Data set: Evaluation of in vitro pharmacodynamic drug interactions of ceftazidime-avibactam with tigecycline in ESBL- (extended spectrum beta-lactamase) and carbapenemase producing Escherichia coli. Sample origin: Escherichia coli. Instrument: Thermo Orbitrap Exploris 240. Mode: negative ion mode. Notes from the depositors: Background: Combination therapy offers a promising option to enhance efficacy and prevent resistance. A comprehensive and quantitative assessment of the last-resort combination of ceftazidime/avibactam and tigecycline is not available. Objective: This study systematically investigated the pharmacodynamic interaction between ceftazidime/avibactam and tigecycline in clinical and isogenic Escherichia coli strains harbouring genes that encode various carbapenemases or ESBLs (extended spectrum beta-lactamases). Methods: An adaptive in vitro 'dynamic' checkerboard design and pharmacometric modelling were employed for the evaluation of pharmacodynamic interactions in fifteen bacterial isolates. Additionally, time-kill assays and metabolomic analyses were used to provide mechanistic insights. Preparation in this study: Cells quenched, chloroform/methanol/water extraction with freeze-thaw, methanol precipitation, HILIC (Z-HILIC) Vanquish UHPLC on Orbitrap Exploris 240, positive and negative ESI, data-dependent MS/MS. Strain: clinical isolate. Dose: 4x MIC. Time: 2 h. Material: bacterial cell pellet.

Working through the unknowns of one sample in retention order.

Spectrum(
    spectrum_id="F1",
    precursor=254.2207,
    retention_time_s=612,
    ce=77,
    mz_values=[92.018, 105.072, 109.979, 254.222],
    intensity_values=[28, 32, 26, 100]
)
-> Ion formula C16H29O2-; adduct and structure open. The selected precursor is its M+1 isotope peak.

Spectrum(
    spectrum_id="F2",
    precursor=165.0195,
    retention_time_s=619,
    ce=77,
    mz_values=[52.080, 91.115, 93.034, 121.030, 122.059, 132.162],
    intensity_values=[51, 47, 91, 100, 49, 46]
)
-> Ion formula C8H5O4-; adduct and structure open. Some main peaks are unassigned, so the spectrum may be mixed.

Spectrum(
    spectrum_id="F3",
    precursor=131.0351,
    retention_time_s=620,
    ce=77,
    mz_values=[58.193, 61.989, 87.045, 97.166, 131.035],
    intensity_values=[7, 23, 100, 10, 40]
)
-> Ion formula C5H7O4-; adduct and structure open. Class: Fatty Acyls. Estimated probability 1.00.
Peaks:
- 87.045 C4H7O2- (loss of CO2)
- 131.035 precursor

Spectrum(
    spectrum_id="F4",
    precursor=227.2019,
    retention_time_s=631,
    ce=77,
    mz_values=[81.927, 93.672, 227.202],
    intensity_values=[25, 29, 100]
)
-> Tentative composition C14H27O2-. This scan alone may not settle the call.

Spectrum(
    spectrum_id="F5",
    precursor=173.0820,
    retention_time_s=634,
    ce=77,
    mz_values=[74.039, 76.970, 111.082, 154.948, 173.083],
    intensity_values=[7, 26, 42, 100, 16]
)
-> C8H13O4-; most likely C8H14O4 as [M-H]-. No structure assigned. Some main peaks are unassigned, so the spectrum may be mixed. The spectrum may be mixed.

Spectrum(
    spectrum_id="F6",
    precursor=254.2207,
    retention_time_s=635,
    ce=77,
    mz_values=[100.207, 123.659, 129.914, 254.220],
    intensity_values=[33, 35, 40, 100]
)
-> Ion formula C16H29O2-; adduct and structure open. The selected precursor is its M+1 isotope peak.

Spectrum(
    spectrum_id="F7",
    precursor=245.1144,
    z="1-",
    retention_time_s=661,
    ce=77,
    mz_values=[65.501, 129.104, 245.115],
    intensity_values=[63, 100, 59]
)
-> C10H17N2O5-; most likely C10H18N2O5 as [M-H]-. No structure assigned. This scan alone may not settle the call. Estimated probability 0.93.
Possible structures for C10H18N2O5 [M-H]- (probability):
- Val-Glu, CC(C)C(N)C(=O)NC(CCC(=O)O)C(=O)O: 0.10
- none of these: 0.90
Peaks:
- 129.104 C6H13N2O- (loss of C4H4O4)
- 245.115 precursor

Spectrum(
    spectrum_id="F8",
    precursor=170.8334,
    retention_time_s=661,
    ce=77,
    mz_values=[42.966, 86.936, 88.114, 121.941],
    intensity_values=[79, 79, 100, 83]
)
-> Reads as inorganic or metal-containing ion. Estimated probability 0.65. The spectrum may be mixed.

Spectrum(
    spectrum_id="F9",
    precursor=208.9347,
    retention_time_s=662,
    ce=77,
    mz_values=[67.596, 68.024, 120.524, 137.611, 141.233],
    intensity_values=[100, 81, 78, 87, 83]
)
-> Tentative composition C2H6ClO5S2-. Another ion of the same compound would help confirm this. Some main peaks are unassigned, so the spectrum may be mixed.

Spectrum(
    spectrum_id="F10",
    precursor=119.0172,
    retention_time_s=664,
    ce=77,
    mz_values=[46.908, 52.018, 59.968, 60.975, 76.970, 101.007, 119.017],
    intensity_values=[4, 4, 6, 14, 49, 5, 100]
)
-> Tentative composition C4H7O2S-. Estimated probability 0.51.
Peaks:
- 60.975 CHOS- (loss of C3H6O)
- 76.970 CHO2S- (loss of C3H6)
- 101.007 C4H5OS- (loss of H2O)
- 119.017 precursor

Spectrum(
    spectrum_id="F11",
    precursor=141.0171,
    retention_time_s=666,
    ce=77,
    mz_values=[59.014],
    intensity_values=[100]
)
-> Tentative composition C4H6NaO4-. Another ion of the same compound would help confirm this. Estimated probability 0.52.
Peaks:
- 59.014 C2H3O2- (loss of C2H3NaO2)

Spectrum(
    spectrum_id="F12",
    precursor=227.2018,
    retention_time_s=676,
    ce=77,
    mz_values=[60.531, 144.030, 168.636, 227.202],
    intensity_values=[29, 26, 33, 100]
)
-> Ion formula C14H27O2-; adduct and structure open. This scan alone may not settle the call.

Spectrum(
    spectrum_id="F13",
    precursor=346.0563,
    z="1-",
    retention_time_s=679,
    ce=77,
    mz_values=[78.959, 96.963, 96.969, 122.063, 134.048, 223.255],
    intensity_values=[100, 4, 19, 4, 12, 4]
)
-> [M-H]- of C10H14N5O7P, probably adenosine 5'-monophosphate, Nc1ncnc2c1ncn2C1OC(COP(=O)(O)O)C(O)C1O. Estimated probability 0.85.
Possible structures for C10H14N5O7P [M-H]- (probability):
- adenosine 5'-monophosphate, Nc1ncnc2c1ncn2C1OC(COP(=O)(O)O)C(O)C1O: 0.85
- none of these: 0.15
Peaks:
- 78.959 O3P- metaphosphate
- 96.969 H2O4P- dihydrogen phosphate
- 134.048 C5H4N5- deprotonated adenine

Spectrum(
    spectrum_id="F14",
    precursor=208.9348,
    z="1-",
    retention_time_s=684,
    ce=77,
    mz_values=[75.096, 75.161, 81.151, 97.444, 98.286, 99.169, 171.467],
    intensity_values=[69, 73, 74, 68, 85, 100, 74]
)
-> Tentative composition C2H6ClO5S2-. Another ion of the same compound would help confirm this. Some main peaks are unassigned, so the spectrum may be mixed.

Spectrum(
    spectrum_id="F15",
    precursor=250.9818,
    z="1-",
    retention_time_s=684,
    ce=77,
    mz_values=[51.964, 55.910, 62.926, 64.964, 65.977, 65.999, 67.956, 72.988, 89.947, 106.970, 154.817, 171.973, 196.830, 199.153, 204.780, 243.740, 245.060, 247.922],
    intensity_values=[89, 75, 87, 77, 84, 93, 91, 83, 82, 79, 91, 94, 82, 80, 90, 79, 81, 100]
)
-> Reads as inorganic or metal-containing ion. Estimated probability 0.65.

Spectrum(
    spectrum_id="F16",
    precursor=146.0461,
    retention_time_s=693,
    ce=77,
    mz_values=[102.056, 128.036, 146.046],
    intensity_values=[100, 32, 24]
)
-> [M-H]- of C5H9NO4, probably glutamic acid, NC(CCC(=O)O)C(=O)O. This scan alone may not settle the call. Estimated probability 0.84.
Possible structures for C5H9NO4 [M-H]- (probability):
- glutamic acid, NC(CCC(=O)O)C(=O)O: 0.84
- none of these: 0.16
Peaks:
- 102.056 C4H8NO2- (loss of CO2)
- 128.036 C5H6NO3- (loss of H2O)
- 146.046 precursor

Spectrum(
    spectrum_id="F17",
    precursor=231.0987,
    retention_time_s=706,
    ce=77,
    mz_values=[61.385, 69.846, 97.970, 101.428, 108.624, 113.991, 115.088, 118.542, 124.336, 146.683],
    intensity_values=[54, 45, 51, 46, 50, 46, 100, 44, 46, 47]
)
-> C9H15N2O5-; most likely C9H16N2O5 as [M-H]-. No structure assigned. Some main peaks are unassigned, so the spectrum may be mixed.

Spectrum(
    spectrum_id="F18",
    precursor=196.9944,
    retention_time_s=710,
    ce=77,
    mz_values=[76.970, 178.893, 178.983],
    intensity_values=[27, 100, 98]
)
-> Reads as inorganic or metal-containing ion. This scan alone may not settle the call. Estimated probability 0.78.

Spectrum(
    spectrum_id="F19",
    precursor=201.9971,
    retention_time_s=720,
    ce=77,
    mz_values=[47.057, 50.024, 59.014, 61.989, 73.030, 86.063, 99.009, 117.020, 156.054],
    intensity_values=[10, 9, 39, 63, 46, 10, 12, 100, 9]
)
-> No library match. Formula: undetermined.

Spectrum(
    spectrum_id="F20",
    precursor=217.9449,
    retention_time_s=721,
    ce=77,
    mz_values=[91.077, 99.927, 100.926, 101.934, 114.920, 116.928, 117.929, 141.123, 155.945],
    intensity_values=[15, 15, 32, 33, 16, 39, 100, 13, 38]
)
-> Reads as inorganic or metal-containing ion. Estimated probability 0.80.

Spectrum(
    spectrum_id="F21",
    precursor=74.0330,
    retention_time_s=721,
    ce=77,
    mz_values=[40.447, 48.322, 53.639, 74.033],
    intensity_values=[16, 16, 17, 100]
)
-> Tentative composition C3H5O2-. The selected precursor is its M+1 isotope peak.

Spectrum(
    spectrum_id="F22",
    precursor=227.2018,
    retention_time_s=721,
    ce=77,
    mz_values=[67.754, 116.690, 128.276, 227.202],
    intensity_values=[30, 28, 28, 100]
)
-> Tentative composition C14H27O2-. This scan alone may not settle the call.

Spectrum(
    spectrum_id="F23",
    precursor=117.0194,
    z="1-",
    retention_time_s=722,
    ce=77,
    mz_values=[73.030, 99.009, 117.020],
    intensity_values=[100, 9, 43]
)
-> [M-H]- of C4H6O4; a weak lead is Succinic acid, O=C(O)CCC(=O)O or something close to it. Estimated probability 0.62.
Possible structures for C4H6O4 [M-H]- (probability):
- Succinic acid, O=C(O)CCC(=O)O: 0.44
- none of these: 0.56
Peaks:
- 73.030 C3H5O2- (loss of CO2)
- 99.009 C4H3O3- (loss of H2O)
- 117.020 precursor

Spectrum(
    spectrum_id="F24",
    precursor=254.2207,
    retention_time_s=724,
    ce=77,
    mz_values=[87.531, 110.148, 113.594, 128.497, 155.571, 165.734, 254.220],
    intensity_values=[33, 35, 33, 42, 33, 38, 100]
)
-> Tentative composition C16H29O2-. The selected precursor is its M+1 isotope peak.

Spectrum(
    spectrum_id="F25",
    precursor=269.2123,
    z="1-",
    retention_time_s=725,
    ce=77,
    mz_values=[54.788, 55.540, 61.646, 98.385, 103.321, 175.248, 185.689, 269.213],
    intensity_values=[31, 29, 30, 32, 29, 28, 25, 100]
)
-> Ion formula C16H29O3-; adduct and structure open. May be an in-source fragment. Some main peaks are unassigned, so the spectrum may be mixed.
